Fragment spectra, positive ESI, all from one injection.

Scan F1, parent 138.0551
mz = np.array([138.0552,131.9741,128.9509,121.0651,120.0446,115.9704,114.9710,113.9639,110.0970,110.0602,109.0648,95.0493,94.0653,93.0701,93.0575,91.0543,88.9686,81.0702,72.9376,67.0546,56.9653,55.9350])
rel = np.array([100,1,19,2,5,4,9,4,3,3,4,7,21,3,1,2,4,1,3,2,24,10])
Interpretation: Composition C7H8NO2+; not identified further. Retention time: 38 s.

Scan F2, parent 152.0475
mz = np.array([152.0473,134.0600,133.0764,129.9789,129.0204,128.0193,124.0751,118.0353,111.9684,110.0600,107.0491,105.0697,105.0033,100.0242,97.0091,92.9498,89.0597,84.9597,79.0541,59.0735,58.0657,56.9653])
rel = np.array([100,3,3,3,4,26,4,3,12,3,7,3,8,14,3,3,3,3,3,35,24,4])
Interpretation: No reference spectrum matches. Formula: undetermined. Low-mass fragments fit 89.0597 C4H9O2+, 79.0541 C6H7+, 58.0657 C3H8N+. Retention time: 38 s.

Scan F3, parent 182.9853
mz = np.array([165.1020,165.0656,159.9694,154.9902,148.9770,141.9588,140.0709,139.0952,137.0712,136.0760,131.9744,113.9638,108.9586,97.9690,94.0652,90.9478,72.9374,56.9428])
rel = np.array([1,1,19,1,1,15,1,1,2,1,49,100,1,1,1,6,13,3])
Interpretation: Reads as inorganic or metal-containing ion. Estimated probability 0.80. Retention time: 37 s.

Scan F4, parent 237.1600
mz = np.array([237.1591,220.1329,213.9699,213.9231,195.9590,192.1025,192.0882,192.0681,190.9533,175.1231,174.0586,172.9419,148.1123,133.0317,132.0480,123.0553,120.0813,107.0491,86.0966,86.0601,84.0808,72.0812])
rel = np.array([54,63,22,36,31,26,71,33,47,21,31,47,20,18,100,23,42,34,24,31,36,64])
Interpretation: Tentative composition C13H21N2O2+. Retention time: 38 s.

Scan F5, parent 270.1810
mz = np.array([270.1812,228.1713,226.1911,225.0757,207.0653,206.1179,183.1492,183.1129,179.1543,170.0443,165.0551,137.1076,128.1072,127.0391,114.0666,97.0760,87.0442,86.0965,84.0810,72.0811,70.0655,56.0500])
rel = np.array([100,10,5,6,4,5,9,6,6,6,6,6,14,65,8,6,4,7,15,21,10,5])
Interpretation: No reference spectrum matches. Formula: undetermined. Losses from the precursor: C2H2O to 228.1713. Low-mass fragments fit 137.1076 C8H13N2+, 128.1072 C7H14NO+, 127.0391 C6H7O3+, 97.0760 C5H9N2+, 87.0442 C4H7O2+, 86.0965 C5H12N+, 84.0810 C5H10N+, 72.0811 C4H10N+, 70.0655 C4H8N+, 56.0500 C3H6N+. Commonly read as 84.0810 (lysine or pipecolate immonium), 70.0655 (proline immonium), though other structures fit. Retention time: 36 s.

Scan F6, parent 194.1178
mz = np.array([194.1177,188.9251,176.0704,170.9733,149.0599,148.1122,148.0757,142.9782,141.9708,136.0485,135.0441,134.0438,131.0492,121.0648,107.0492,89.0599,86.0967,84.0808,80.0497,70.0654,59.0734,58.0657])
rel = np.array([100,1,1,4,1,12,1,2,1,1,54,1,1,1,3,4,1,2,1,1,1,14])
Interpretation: [M]+ of C11H16NO2; best candidate, uncertain: (4-carboxyphenyl)methyl-trimethylazanium, C[N+](C)(C)Cc1ccc(C(=O)O)cc1. Estimated probability 0.55. Retention time: 37 s.
Peak formulas, by exact mass: 58.0657: C3H8N+ | 107.0492: C7H7O+ (loss of C4H9NO) | 135.0441: C8H7O2+ (loss of C3H9N) | 148.1122: C10H14N+ (loss of CH2O2) | 194.1177: C11H16NO2+ (precursor)
Candidates for C11H16NO2 [M]+, with the chance of each: 55% (4-carboxyphenyl)methyl-trimethylazanium, C[N+](C)(C)Cc1ccc(C(=O)O)cc1 | 6% (3-carboxyphenyl)methyl-trimethylazanium, C[N+](C)(C)Cc1cccc(C(=O)O)c1 | 39% none of these

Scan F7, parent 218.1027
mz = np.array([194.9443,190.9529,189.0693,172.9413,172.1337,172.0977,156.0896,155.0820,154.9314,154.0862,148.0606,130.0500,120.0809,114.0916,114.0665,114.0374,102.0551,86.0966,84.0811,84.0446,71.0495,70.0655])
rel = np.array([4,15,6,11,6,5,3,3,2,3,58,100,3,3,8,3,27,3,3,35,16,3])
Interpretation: [M+H]+ of C9H15NO5; best candidate, uncertain: 2-(butanoylamino)pentanedioic acid, CCCC(=O)NC(CCC(=O)O)C(=O)O. Likely class: Carboxylic acids and derivatives. Estimated probability 0.64. Retention time: 39 s.
Peak formulas, by exact mass: 71.0495: C4H7O+ | 84.0446: C4H6NO+ | 102.0551: C4H8NO2+ | 130.0500: C5H8NO3+ (loss of C4H8O2) | 148.0606: C5H10NO4+ (loss of C4H6O) | 172.0977: C8H14NO3+ (loss of CH2O2)
Candidates for C9H15NO5 [M+H]+, with the chance of each: 64% 2-(butanoylamino)pentanedioic acid, CCCC(=O)NC(CCC(=O)O)C(=O)O | 36% none of these

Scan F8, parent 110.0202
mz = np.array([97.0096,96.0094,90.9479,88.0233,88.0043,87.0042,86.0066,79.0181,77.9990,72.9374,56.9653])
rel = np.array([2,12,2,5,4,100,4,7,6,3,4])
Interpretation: Probably not a sample metabolite as such: magnesium adduct ion, MgC2H7O2Na+. Estimated probability 0.81. Retention time: 36 s.

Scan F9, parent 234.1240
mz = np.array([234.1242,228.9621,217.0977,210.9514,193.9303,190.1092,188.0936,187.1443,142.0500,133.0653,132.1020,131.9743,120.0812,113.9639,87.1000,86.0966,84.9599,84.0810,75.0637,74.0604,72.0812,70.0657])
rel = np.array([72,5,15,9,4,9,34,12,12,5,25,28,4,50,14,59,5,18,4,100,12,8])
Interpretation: Tentative composition C12H16N3O2+. Estimated probability 0.50. Retention time: 38 s.
Peak formulas, by exact mass: 70.0657: C4H8N+ | 72.0812: C4H10N+ | 74.0604: C3H8NO+ | 84.0810: C5H10N+ | 86.0966: C5H12N+ | 120.0812: C8H10N+ | 133.0653: C9H9O+ | 217.0977: C12H13N2O2+ (loss of NH3) | 234.1242: C12H16N3O2+ (precursor)

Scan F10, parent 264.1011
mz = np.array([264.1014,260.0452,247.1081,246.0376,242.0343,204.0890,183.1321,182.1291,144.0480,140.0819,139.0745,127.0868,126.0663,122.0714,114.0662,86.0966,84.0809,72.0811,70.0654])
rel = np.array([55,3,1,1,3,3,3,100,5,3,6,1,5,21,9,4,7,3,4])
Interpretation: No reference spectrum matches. Formula candidates: C9H18N3O4S+, score 0.67. If right, neutral C9H17N3O4S, [M+H]+. If C9H18N3O4S+: main product ions: 182.1291 C9H16N3O+, 144.0480 C6H10NOS+, 126.0663 C5H8N3O+, 122.0714 C6H8N3+, 114.0662 C4H8N3O+, 84.0809 C5H10N+. Retention time: 35 s.

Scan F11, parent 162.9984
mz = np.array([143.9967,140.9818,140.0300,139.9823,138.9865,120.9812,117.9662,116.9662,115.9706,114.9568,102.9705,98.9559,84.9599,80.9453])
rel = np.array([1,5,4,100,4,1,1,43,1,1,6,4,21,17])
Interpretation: Reads as inorganic or metal-containing ion. Estimated probability 0.80. Retention time: 40 s.

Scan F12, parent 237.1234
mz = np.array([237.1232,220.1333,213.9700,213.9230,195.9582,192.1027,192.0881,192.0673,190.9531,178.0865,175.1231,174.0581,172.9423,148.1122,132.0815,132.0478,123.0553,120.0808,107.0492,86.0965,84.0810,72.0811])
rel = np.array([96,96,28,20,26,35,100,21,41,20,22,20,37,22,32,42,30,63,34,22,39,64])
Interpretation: Composition C12H17N2O3+; not identified further. This scan alone may not settle the call. Estimated probability 0.93. Retention time: 37 s.
Peak formulas, by exact mass: 72.0811: C4H10N+ | 84.0810: C5H10N+ | 86.0965: C5H12N+ | 107.0492: C7H7O+ | 120.0808: C8H10N+ | 123.0553: C6H7N2O+ | 132.0815: C9H10N+ | 148.1122: C10H14N+ (loss of C2H3NO3) | 175.1231: C11H15N2+ (loss of CH2O3) | 178.0865: C10H12NO2+ (loss of C2H5NO) | 192.1027: C11H14NO2+ (loss of CH3NO) | 237.1232: C12H17N2O3+ (precursor)

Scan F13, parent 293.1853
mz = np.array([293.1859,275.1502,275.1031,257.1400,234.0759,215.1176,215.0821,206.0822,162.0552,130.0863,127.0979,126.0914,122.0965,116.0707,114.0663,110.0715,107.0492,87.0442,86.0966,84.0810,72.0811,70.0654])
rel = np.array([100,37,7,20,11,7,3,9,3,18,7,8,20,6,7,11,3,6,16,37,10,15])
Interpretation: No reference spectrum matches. Formula: undetermined. Low-mass fragments fit 127.0979 C5H11N4+, 126.0914 C7H12NO+, 122.0965 C8H12N+, 116.0707 C5H10NO2+, 114.0663 C4H8N3O+, 87.0442 C4H7O2+, 86.0966 C5H12N+, 84.0810 C5H10N+, 72.0811 C4H10N+, 70.0654 C4H8N+. Commonly read as 86.0966 (leucine or isoleucine immonium), 84.0810 (lysine or pipecolate immonium), 70.0654 (proline immonium), though other structures fit. Retention time: 37 s.

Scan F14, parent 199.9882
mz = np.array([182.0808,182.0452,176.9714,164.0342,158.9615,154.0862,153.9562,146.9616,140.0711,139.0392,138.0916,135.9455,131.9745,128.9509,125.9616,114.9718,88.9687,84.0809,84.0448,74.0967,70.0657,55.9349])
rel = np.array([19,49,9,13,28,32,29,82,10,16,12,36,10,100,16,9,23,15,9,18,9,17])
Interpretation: Reads as inorganic or metal-containing ion. Estimated probability 0.80. Retention time: 39 s.

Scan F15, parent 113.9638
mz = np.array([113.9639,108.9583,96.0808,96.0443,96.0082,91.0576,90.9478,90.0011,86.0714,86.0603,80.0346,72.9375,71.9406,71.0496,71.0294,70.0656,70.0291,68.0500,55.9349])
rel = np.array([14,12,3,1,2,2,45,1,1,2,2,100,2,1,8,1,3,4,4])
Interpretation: Probably not a sample metabolite as such: iron adduct ion, FeC2H4NO+. Estimated probability 0.97. Retention time: 36 s.
